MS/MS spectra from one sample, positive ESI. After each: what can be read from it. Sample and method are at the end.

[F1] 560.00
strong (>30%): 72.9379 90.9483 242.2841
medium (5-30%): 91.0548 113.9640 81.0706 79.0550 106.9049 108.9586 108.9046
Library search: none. No formula scored well. Low-mass fragments fit 91.0548 C7H7+, 81.0706 C6H9+, 79.0550 C6H7+. Retention 31.3 min.

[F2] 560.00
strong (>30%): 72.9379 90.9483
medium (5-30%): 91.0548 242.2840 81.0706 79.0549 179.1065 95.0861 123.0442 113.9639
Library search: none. No formula scored well. Low-mass fragments fit 91.0548 C7H7+, 81.0706 C6H9+, 79.0549 C6H7+. Retention 31.4 min.

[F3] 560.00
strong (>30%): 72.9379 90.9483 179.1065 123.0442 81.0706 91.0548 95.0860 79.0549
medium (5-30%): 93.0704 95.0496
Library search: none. No formula scored well. Low-mass fragments fit 123.0442 C7H7O2+, 91.0548 C7H7+, 81.0706 C6H9+. Retention 31.4 min.

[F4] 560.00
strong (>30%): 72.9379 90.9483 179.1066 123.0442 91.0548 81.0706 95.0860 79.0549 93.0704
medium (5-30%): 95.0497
Reads as inorganic or metal-containing ion. A better scan would help confirm this. (p = 0.78). Retention 31.4 min.

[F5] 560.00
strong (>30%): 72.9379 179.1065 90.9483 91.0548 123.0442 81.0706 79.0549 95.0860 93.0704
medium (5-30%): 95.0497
Reads as inorganic or metal-containing ion. A better scan would help confirm this. (p = 0.78). Retention 31.4 min.

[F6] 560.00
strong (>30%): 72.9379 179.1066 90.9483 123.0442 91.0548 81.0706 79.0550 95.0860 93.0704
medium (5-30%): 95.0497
Reads as inorganic or metal-containing ion. A better scan would help confirm this. (p = 0.78). Retention 31.5 min.

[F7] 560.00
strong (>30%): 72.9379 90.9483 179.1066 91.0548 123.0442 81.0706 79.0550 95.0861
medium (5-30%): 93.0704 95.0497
Reads as inorganic or metal-containing ion. A better scan would help confirm this. (p = 0.78). Retention 31.5 min.

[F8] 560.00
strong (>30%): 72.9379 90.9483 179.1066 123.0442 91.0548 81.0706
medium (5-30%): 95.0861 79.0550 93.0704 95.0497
Reads as inorganic or metal-containing ion. A better scan would help confirm this. (p = 0.78). Retention 31.5 min.

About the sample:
Acquired on: Q Exactive
Study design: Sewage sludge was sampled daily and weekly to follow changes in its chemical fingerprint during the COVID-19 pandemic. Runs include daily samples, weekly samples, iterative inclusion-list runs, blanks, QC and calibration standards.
Material: sewage sludge
Title: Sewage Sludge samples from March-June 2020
